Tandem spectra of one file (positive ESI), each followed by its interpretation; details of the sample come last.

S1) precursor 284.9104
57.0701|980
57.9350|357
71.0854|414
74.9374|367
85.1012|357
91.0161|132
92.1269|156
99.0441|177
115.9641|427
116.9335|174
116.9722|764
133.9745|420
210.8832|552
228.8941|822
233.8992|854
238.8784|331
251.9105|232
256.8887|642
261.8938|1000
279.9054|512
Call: Likely inorganic or metal-containing ion. It comes off at 450 s.

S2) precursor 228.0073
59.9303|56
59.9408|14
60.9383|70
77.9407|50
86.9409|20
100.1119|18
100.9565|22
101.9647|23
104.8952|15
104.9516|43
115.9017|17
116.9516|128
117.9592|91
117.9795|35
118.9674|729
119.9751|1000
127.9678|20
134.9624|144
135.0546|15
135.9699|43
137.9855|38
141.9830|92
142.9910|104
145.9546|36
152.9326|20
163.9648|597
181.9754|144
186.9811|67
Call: Likely inorganic or metal-containing ion. It comes off at 450 s.

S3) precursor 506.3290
55.0546|108 "C4H7+"
67.0543|94 "C5H7+"
79.0542|66 "C6H7+"
81.0698|307 "C6H9+"
83.0853|91 "C6H11+"
93.0700|169 "C7H9+"
95.0856|323 "C7H11+"
97.1014|79 "C7H13+"
104.1068|135 "C5H14NO+"
105.0699|178 "C8H9+"
107.0854|255 "C8H11+"
109.1013|133 "C8H13+"
119.0855|151 "C9H11+"
121.1008|130 "C9H13+"
125.0957|64 "C8H13O+"
126.0219|345 "C2H8NO3S+"
133.1012|191 "C10H13+"
135.1167|157 "C10H15+"
138.0179|57 "C6H4NO3+"
147.1167|163 "C11H15+"
149.1319|102 "C11H17+"
159.1168|109 "C12H15+"
161.1327|127 "C12H17+"
163.1483|69 "C12H19+"
175.1485|100 "C13H19+"
185.1317|62 "C14H17+"
189.1630|84 "C14H21+"
201.1632|158 "C15H21+"
215.1789|147 "C16H23+"
242.9153|55
243.2111|97 "C18H27+"
250.1094|105
257.8574|54
381.3153|147 "C27H41O+"
469.4979|60
506.3289|1000 "C29H48NO4S+ precursor"
Call: Tentatively 3alpha,7alpha-dihydroxy-5beta-cholestan-26-oyl taurine, CC(CCCC(C)C1CCC2C3C(O)CC4CC(O)CCC4(C)C3CCC12C)C(=O)NCCS(=O)(=O)O or a related isomer (C29H51NO6S, [M+H-2H2O]+). Class: Steroids and steroid derivatives. It comes off at 451 s.
Chance of each structure for C29H51NO6S [M+H-2H2O]+: 3alpha,7alpha-dihydroxy-5beta-cholestan-26-oyl taurine, CC(CCCC(C)C1CCC2C3C(O)CC4CC(O)CCC4(C)C3CCC12C)C(=O)NCCS(=O)(=O)O 39%; none of these 61%

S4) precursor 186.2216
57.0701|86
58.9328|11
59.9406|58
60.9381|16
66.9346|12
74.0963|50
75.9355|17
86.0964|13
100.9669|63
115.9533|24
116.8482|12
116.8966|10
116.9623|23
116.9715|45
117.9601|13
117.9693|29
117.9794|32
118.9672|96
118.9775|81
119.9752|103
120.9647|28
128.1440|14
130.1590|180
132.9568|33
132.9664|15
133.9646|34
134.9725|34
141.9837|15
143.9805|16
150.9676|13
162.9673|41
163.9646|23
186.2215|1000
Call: Composition C12H28N+; not identified further. It comes off at 452 s.

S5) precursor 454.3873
55.0544|36
57.0336|64 "C3H5O+"
57.0701|271 "C4H9+"
60.0810|35
62.0602|283 "C2H8NO+"
67.0543|48 "C5H7+"
69.0700|45 "C5H9+"
71.0855|159 "C5H11+"
81.0699|53 "C6H9+"
83.0853|44 "C6H11+"
85.0283|292 "C4H5O2+"
85.1010|87 "C6H13+"
95.0854|77 "C7H11+"
97.1011|28
98.9840|50
109.1013|49 "C8H13+"
123.1168|18
155.0098|55
198.0525|14
216.0628|26
239.2364|25
282.2783|93 "C18H36NO+"
313.2733|1000 "C19H37O3+"
383.3293|21
393.2393|66
401.3400|26
436.2803|54
454.3884|165 "C27H52NO4+ precursor"
Call: Tentative composition C27H52NO4+. This scan alone may not settle the call. It comes off at 453 s.

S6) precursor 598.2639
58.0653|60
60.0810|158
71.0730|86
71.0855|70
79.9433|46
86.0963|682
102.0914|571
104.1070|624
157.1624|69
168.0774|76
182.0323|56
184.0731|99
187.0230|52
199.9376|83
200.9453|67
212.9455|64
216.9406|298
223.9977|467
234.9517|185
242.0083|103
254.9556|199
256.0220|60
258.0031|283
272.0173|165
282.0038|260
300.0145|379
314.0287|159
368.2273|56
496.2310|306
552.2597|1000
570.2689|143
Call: Losses from the precursor: CO to 570.2689, CH2O2 to 552.2597. By mass alone: 104.1070 C5H14NO+, 102.0914 C5H12NO+, 86.0963 C5H12N+, 71.0855 C5H11+, 60.0810 C3H10N+, 58.0653 C3H8N+. Candidate ion formulas, none certain: C27H45NNaO10S+ 0.13. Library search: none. It comes off at 454 s.

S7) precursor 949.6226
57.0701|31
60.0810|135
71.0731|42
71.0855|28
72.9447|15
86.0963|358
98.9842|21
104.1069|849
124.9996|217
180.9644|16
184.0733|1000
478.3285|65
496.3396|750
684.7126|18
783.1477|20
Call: By mass alone: 104.1069 C5H14NO+, 86.0963 C5H12N+, 60.0810 C3H10N+. No confident formula. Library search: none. It comes off at 455 s.

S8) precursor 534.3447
67.0542|146 "C5H7+"
69.0698|195 "C5H9+"
72.0806|130
79.0542|98 "C6H7+"
81.0699|317 "C6H9+"
83.0854|125 "C6H11+"
86.0963|193
93.0699|234 "C7H9+"
95.0854|325 "C7H11+"
100.1120|999
104.1069|514
105.0697|282 "C8H9+"
107.0854|208 "C8H11+"
109.1008|202 "C8H13+"
119.0857|222 "C9H11+"
121.1011|135 "C9H13+"
131.0853|128 "C10H11+"
133.1011|177 "C10H13+"
145.1015|225 "C11H13+"
147.1167|228 "C11H15+"
159.1164|270 "C12H15+"
161.1325|124 "C12H17+"
171.1166|98 "C13H15+"
173.1323|111 "C13H17+"
184.0736|132 "C9H12O4+•"
199.1482|137 "C15H19+"
213.1636|132 "C16H21+"
227.1795|100 "C17H23+"
255.2107|133 "C19H27+"
365.3200|221
383.3302|795
401.3405|1000
454.3890|234 "C27H52NO4+"
463.2871|784 "C27H43O4S+"
475.2220|111
481.2975|537 "C27H45O5S+"
Call: Composition C27H52NO7S+; not identified further. This scan alone may not settle the call. It comes off at 455 s.

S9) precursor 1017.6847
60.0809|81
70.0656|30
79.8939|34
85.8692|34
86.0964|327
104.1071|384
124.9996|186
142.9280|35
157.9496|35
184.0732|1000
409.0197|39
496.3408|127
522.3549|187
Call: By mass alone: 104.1071 C5H14NO+, 86.0964 C5H12N+, 60.0809 C3H10N+. No confident formula. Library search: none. It comes off at 457 s.

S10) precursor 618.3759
60.0809|83 "C3H10N+"
71.0730|31
86.0963|344 "C5H12N+"
98.9845|22
104.1070|44 "C5H14NO+"
106.0809|19
114.0441|17
124.9998|200 "C2H6O4P+"
184.0733|1000 "C5H15NO4P+"
216.9471|19
232.2919|18
416.1019|18
462.1182|23
477.3589|18
618.3763|86 "C31H57NO9P+ precursor"
Call: Tentative composition C31H57NO9P+. It comes off at 458 s.

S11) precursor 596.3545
60.0809|62 "C3H10N+"
61.0911|22
67.0543|28
70.9510|21
71.0731|37
79.0545|31
81.0697|49 "C6H9+"
86.0963|404 "C5H12N+"
91.0543|62 "C7H7+"
93.0698|62 "C7H9+"
95.0127|21
98.9842|31
104.1069|127 "C5H14NO+"
105.0693|32
107.0854|25
119.0854|25
124.9998|232 "C2H6O4P+"
133.1015|43 "C10H13+"
143.0853|26
147.1198|22
159.1157|25
184.0733|1000 "C5H15NO4P+"
199.1478|36
242.8783|25
367.3312|30
423.3159|28
501.8274|36
596.3609|158 "C28H55NO10P+ precursor"
Call: Likely the lipid PC 20:1;O2 (C28H54NO10P, [M+H]+). It comes off at 459 s.

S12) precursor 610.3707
60.0809|54 "C3H10N+"
65.0660|12
71.0729|28
79.0037|15
86.0963|291 "C5H12N+"
104.1069|24
124.9997|201 "C2H6O4P+"
184.0732|1000 "C5H15NO4P+"
528.7588|22
610.3720|125 "C29H57NO10P+ precursor"
Call: A weak lead: PC 21:1;O2, C29H56NO10P, [M+H]+. It comes off at 461 s.

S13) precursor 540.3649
60.0810|164 "C3H10N+"
67.0275|24
71.0730|41
86.0963|434 "C5H12N+"
98.9840|50 "H4O4P+"
104.1069|1000 "C5H14NO+"
124.9998|216 "C2H6O4P+"
139.9142|25
179.1616|26
184.0731|563 "C5H15NO4P+"
187.1928|26
247.2999|29
410.1192|30
463.6846|32
522.3548|49 "C26H53NO7P+"
540.3658|380 "C26H55NO8P+ precursor"
Call: Ion C26H55NO8P+, likely [M+H]+ of C26H54NO8P; structure open. Class: Glycerophospholipids. It comes off at 463 s.

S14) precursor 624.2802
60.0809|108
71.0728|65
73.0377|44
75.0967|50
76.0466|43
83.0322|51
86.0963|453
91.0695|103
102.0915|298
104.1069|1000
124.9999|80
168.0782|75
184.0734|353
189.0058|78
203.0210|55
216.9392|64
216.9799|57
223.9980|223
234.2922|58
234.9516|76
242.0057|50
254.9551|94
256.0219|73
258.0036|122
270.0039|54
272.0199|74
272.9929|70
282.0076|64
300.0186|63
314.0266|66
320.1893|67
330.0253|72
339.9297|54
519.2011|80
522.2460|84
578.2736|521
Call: Losses from the precursor: CH2O2 to 578.2736. By mass alone: 104.1069 C5H14NO+, 102.0915 C5H12NO+, 86.0963 C5H12N+, 60.0809 C3H10N+. No confident formula. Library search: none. It comes off at 463 s.

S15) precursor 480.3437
55.0545|152 "C4H7+"
57.0701|58 "C4H9+"
60.0808|135 "C3H10N+"
62.0601|338 "C2H8NO+"
67.0543|78 "C5H7+"
69.0699|226 "C5H9+"
71.0729|85
81.0697|130 "C6H9+"
83.0854|143 "C6H11+"
86.0963|569 "C5H12N+"
93.0698|102 "C7H9+"
95.0854|128 "C7H11+"
97.1011|99 "C7H13+"
98.9839|86 "H4O4P+"
104.1068|657 "C5H14NO+"
107.0850|54 "C8H11+"
109.1007|61 "C8H13+"
121.1012|82 "C9H13+"
124.9997|364 "C2H6O4P+"
133.1006|47 "C10H13+"
145.1017|52 "C11H13+"
155.0108|60 "C3H8O5P+"
181.0260|106 "C5H10O5P+"
184.0733|238 "C5H15NO4P+"
216.0632|51 "C5H15NO6P+"
240.0995|100 "C8H19NO5P+"
252.0971|36
253.1947|42 "C19H25+"
265.2526|67 "C18H33O+"
287.2069|42
292.0406|41
308.2949|104 "C20H38NO+"
339.2888|1000 "C21H39O3+"
427.3208|304
462.2980|70
480.3449|900 "C24H51NO6P+ precursor"
Call: Likely the lipid LPC O-16:1 (C24H50NO6P, [M+H]+). It comes off at 465 s.

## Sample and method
Sample origin: Mus musculus
Mass spectrometer: Q Exactive
Extract: 70% methanol
Material: gallbladder
Dataset: BAAT knockout mouse metabolome
Keywords: Mouse, bile acid, BAAT
